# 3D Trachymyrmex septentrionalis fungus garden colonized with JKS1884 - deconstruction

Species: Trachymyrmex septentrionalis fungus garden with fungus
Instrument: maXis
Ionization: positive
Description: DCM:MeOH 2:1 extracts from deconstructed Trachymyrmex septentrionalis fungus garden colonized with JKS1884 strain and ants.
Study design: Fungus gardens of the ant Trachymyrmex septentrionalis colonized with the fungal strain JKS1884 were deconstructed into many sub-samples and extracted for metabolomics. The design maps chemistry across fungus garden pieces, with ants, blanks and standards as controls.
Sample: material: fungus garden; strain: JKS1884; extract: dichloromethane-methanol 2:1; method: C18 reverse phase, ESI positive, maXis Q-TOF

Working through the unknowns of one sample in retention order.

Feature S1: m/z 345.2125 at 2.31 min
187.1072: 1000 [C8H15N2O3+]
201.1216: 578
141.1028: 567 [C7H13N2O+]
186.1229: 283 [C8H16N3O2+]
142.0899: 251
183.1117: 162
269.1464: 152
152.0726: 147
156.1028: 146 [C8H14NO2+]
166.0840: 141
110.0229: 136 [C5H4NO2+]
170.0771: 122 [C3H12N3O5+]
169.0973: 103 [C8H13N2O2+]
100.1147: 89
282.0846: 89
303.1405: 83
312.1529: 81
224.1346: 76
328.1668: 76
143.0659: 74
168.1150: 71
213.1260: 70
227.0720: 70
101.0732: 69
106.0626: 69
200.1359: 69
143.1123: 68
157.0984: 68
Annotation: Tentative composition C15H29N4O5+.

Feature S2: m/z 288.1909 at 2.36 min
129.1027: 1000 [C6H13N2O+]
143.1131: 218
136.0597: 110 [C4H10NO4+]
144.1218: 104
145.1028: 99
130.0667: 94
132.1033: 93
120.0791: 82
187.1061: 73
110.0649: 72
117.0724: 63
157.0963: 63 [C7H13N2O2+]
149.0948: 58
195.1069: 55
211.1669: 55
257.1673: 54
243.1660: 53
256.1832: 52
138.0650: 51
177.1564: 51
198.0696: 51
220.9975: 51
235.1510: 49
108.0570: 48
214.1013: 48
126.0925: 47
151.0727: 47
182.0818: 47
Annotation: Likely formula C13H25N3O4 ([M+H]+, ion C13H26N3O4+). Likely class: Carboxylic acids and derivatives.
Possible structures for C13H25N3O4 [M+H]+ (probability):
- 7% Gly-Val-Ile, CCC(C)C(NC(=O)C(NC(=O)CN)C(C)C)C(=O)O
- 5% Gly-Val-Leu, CC(C)CC(NC(=O)C(NC(=O)CN)C(C)C)C(=O)O
- 88% not listed

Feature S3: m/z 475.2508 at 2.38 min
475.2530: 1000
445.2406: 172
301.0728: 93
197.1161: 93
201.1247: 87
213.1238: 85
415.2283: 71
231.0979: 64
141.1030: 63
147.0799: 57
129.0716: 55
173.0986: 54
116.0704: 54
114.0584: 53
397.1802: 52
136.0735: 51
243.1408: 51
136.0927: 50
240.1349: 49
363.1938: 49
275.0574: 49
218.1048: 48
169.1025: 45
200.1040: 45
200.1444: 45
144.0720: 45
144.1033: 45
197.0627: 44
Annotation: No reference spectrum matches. Formula: undetermined. Precursor loses CH2O to 445.2406. Small ions: 141.1030 C7H13N2O+, 116.0704 C5H10NO2+.

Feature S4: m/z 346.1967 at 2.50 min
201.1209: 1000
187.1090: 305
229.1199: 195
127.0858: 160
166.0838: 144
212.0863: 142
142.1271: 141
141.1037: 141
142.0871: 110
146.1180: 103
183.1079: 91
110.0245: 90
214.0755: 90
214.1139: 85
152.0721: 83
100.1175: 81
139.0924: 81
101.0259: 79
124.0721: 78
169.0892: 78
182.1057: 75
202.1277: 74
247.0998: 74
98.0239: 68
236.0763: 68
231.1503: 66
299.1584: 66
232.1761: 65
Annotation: Tentative composition C15H28N3O6+.

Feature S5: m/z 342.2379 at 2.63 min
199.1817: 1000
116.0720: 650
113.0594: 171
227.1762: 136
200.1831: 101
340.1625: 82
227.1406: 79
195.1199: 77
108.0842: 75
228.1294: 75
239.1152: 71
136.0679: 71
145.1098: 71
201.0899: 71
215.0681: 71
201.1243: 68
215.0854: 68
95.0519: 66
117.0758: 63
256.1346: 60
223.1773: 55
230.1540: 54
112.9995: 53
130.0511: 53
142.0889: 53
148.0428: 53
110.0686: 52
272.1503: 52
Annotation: Likely formula C17H31N3O4 ([M+H]+, ion C17H32N3O4+).

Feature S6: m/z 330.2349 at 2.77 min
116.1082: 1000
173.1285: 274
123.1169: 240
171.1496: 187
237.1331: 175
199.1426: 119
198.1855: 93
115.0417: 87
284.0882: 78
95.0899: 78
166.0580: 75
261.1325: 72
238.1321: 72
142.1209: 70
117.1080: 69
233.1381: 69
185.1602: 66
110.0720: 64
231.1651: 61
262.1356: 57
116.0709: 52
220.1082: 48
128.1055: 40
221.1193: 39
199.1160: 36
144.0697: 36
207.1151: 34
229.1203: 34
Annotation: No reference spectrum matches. Formula: undetermined. Small ions: 123.1169 C9H15+, 116.0709 C5H10NO2+.

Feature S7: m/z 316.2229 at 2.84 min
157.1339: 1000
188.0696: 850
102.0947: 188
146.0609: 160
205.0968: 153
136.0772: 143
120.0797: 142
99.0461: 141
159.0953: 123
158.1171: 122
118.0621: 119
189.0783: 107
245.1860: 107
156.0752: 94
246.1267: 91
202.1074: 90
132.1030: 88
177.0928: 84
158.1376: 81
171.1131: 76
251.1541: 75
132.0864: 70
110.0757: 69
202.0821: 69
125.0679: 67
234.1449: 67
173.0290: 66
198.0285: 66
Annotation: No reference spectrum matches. Formula: undetermined. Small ions: 157.1339 C8H17N2O+.

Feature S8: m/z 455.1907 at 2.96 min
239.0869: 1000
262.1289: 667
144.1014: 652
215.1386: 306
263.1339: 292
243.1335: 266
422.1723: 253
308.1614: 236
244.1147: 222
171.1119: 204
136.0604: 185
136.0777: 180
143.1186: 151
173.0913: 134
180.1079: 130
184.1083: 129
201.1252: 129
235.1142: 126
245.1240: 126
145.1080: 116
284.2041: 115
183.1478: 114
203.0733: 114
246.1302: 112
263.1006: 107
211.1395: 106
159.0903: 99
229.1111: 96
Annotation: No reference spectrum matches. Formula: undetermined. Small ions: 173.0913 C7H13N2O3+, 145.1080 C5H13N4O+, 143.1186 C7H15N2O+.
